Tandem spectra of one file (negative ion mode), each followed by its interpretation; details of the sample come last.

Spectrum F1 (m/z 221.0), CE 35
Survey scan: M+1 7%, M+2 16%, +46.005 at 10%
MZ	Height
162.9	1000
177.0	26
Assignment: [M-H]- of C8H6Cl2O3; best candidate, uncertain: 2,4-Dichlorophenoxyacetic acid, O=C(O)COc1ccc(Cl)cc1Cl. What was isolated is the M+2 isotope of that ion. Estimated probability 0.60. Elutes at 63 s.

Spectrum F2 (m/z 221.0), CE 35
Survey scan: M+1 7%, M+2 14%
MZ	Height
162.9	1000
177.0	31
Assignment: Best ion formula, uncertain: C8H5Cl2O3-. What was isolated is the M+2 isotope of that ion. Elutes at 68 s.

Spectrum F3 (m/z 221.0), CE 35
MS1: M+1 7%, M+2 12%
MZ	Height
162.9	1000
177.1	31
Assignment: Best ion formula, uncertain: C8H5Cl2O3-. What was isolated is the M+2 isotope of that ion. Elutes at 61 s.

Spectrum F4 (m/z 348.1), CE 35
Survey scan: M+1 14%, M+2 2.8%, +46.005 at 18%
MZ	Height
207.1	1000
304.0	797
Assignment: [M-H]- of C16H19N3O4S; a weak lead is Ampicillin, CC1(C)SC2C(NC(=O)C(N)c3ccccc3)C(=O)N2C1C(=O)O or something close to it. A better scan would help confirm this. Estimated probability 0.56. Elutes at 68 s.
Structure candidates for C16H19N3O4S [M-H]-, most likely first: Ampicillin, CC1(C)SC2C(NC(=O)C(N)c3ccccc3)C(=O)N2C1C(=O)O 56%; CC1(C)SC2CN(NC(=O)Cc3ccccc3)C(=O)N2C1C(=O)O 6%; Penicillin T, CC1(C)SC2C(NC(=O)Cc3ccc(N)cc3)C(=O)N2C1C(=O)O 6%; cephradine, CC1=C(C(=O)O)N2C(=O)C(NC(=O)C(N)C3=CCC=CC3)C2SC1 4%; not listed 28%

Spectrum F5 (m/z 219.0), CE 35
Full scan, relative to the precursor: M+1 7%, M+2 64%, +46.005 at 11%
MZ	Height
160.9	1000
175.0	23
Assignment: Ion formula C8H5Cl2O3-; adduct and structure open. A better scan would help confirm this. Elutes at 68 s.

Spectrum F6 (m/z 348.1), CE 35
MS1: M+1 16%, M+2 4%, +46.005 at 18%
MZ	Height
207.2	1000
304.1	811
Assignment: Best ion formula, uncertain: C16H18N3O4S-. A better scan would help confirm this. Elutes at 70 s.

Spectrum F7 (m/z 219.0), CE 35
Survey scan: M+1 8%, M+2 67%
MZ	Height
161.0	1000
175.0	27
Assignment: [M-H]- of C8H6Cl2O3, probably 2,4-Dichlorophenoxyacetic acid, O=C(O)COc1ccc(Cl)cc1Cl. Estimated probability 0.79. Elutes at 66 s.
Structure candidates for C8H6Cl2O3 [M-H]-, most likely first: 2,4-Dichlorophenoxyacetic acid, O=C(O)COc1ccc(Cl)cc1Cl 79%; 3,4-dichlorophenoxyacetic acid, O=C(O)COc1ccc(Cl)c(Cl)c1 3%; not listed 18%

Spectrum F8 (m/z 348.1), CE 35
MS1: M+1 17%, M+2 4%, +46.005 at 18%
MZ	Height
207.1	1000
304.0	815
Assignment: Best ion formula, uncertain: C16H18N3O4S-. A better scan would help confirm this. Elutes at 71 s.

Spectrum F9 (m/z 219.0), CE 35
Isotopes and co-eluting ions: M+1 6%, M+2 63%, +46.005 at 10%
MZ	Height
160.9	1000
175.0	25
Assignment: Ion formula C8H5Cl2O3-; adduct and structure open. A better scan would help confirm this. Elutes at 73 s.

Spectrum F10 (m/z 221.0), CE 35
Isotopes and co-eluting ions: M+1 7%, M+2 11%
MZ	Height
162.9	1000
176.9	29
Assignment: Best ion formula, uncertain: C8H5Cl2O3-. What was isolated is the M+2 isotope of that ion. Elutes at 67 s.

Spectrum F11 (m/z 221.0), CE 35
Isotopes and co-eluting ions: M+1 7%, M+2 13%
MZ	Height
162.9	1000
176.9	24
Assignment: [M-H]- of C8H6Cl2O3; best candidate, uncertain: 2,4-Dichlorophenoxyacetic acid, O=C(O)COc1ccc(Cl)cc1Cl. What was isolated is the M+2 isotope of that ion. Estimated probability 0.62. Elutes at 58 s.

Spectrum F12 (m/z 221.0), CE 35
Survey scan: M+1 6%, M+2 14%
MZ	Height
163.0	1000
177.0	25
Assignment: Ion formula C8H5Cl2O3-; adduct and structure open. What was isolated is the M+2 isotope of that ion. Elutes at 60 s.

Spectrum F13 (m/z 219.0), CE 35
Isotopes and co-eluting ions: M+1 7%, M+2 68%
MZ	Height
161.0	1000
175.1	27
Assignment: Ion formula C8H5Cl2O3-; adduct and structure open. A better scan would help confirm this. Elutes at 61 s.

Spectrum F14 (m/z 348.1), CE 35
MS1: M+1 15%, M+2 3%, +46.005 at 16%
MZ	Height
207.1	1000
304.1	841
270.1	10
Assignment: [M-H]- of C16H19N3O4S; a weak lead is Ampicillin, CC1(C)SC2C(NC(=O)C(N)c3ccccc3)C(=O)N2C1C(=O)O or something close to it. Estimated probability 0.67. Elutes at 61 s.
Structure candidates for C16H19N3O4S [M-H]-, most likely first: Ampicillin, CC1(C)SC2C(NC(=O)C(N)c3ccccc3)C(=O)N2C1C(=O)O 28%; Penicillin T, CC1(C)SC2C(NC(=O)Cc3ccc(N)cc3)C(=O)N2C1C(=O)O 4%; not listed 68%

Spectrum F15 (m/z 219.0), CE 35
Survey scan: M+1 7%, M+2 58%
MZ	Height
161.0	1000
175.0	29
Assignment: Best ion formula, uncertain: C8H5Cl2O3-. A better scan would help confirm this. Elutes at 70 s.

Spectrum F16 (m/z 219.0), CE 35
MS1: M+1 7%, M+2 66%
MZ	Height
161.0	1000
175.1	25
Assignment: Best ion formula, uncertain: C8H5Cl2O3-. Elutes at 59 s.

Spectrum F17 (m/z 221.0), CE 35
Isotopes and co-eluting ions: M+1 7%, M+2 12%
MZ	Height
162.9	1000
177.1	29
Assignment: Best ion formula, uncertain: C8H5Cl2O3-. What was isolated is the M+2 isotope of that ion. Elutes at 65 s.

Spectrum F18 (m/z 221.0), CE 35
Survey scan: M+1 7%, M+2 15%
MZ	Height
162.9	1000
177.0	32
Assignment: Ion formula C8H5Cl2O3-; adduct and structure open. What was isolated is the M+2 isotope of that ion. Elutes at 56 s.

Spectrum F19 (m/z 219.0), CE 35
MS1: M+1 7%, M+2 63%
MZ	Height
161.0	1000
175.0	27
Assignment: [M-H]- of C8H6Cl2O3; best candidate, uncertain: 2,4-Dichlorophenoxyacetic acid, O=C(O)COc1ccc(Cl)cc1Cl. Class: Benzene and substituted derivatives. Estimated probability 0.66. Elutes at 72 s.
Structure candidates for C8H6Cl2O3 [M-H]-, most likely first: 2,4-Dichlorophenoxyacetic acid, O=C(O)COc1ccc(Cl)cc1Cl 66%; 3,4-dichlorophenoxyacetic acid, O=C(O)COc1ccc(Cl)c(Cl)c1 6%; not listed 28%

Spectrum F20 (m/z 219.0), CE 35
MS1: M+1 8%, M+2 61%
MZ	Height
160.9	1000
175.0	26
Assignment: Ion formula C8H5Cl2O3-; adduct and structure open. A better scan would help confirm this. Elutes at 63 s.

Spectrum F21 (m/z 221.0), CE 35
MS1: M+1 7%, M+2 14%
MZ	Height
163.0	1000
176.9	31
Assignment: Ion formula C8H5Cl2O3-; adduct and structure open. What was isolated is the M+2 isotope of that ion. Elutes at 72 s.

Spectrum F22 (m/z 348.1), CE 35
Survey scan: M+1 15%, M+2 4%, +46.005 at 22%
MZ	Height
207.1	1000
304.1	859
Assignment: Best ion formula, uncertain: C16H18N3O4S-. A better scan would help confirm this. Elutes at 73 s.

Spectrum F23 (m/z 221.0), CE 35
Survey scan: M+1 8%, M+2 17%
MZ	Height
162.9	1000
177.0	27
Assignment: Ion formula C8H5Cl2O3-; adduct and structure open. What was isolated is the M+2 isotope of that ion. Elutes at 70 s.

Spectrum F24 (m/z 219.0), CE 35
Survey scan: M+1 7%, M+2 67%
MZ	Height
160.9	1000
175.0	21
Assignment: [M-H]- of C8H6Cl2O3; best candidate, uncertain: 2,4-Dichlorophenoxyacetic acid, O=C(O)COc1ccc(Cl)cc1Cl. Elutes at 57 s.

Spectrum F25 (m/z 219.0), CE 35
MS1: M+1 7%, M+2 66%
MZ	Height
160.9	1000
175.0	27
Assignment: Best ion formula, uncertain: C8H5Cl2O3-. A better scan would help confirm this. Elutes at 65 s.

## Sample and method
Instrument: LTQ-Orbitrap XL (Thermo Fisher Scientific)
Sample: blank injection
Study: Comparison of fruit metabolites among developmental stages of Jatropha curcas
